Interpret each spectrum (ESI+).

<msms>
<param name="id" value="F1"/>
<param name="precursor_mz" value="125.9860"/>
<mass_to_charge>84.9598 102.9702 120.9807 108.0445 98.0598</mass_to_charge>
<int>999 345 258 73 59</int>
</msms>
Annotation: Likely calcium adduct ion: CaC3H4NO2+. Retention time: 232 s.

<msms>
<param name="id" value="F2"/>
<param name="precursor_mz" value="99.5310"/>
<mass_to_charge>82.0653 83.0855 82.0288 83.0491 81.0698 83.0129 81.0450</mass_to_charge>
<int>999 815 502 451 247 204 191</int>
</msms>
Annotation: Unassigned. Retention time: 226 s.

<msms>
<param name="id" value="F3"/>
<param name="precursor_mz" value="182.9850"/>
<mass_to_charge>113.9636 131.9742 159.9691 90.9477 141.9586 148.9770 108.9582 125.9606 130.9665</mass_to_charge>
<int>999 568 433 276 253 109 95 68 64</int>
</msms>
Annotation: Likely inorganic or metal-containing ion. Retention time: 234 s.

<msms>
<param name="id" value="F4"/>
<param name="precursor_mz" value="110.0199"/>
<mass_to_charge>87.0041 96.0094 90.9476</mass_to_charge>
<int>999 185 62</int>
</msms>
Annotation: Likely magnesium adduct ion: MgC2H4N3O+. Retention time: 228 s.

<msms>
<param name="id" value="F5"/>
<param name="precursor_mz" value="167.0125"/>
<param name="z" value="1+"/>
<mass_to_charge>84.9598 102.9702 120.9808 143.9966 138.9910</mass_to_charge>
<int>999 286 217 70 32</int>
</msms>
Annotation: Likely inorganic or metal-containing ion. Retention time: 235 s.

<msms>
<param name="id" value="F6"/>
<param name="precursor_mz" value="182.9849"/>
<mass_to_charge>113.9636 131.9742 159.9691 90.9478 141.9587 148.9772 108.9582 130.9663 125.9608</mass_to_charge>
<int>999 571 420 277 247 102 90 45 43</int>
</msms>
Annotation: Likely iron adduct ion: FeC5H7N2O2+. Retention time: 223 s.

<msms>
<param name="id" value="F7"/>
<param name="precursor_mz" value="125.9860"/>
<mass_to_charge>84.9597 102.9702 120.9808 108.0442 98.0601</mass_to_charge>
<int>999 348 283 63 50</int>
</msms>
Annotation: Likely calcium adduct ion: CaC3H4NO2+. Retention time: 226 s.

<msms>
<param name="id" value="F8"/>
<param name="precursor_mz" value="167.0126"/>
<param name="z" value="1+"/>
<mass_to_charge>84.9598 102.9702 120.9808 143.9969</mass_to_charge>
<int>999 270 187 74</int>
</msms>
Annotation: Likely inorganic or metal-containing ion. Retention time: 230 s.

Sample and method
Species: Homo sapiens
MS platform: Q Exactive
Study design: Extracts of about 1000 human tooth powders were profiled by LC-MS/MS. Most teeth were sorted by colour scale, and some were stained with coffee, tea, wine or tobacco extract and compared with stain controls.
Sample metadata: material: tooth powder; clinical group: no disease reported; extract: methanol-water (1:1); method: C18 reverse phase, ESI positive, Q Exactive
Title: phase2 1000 teeth
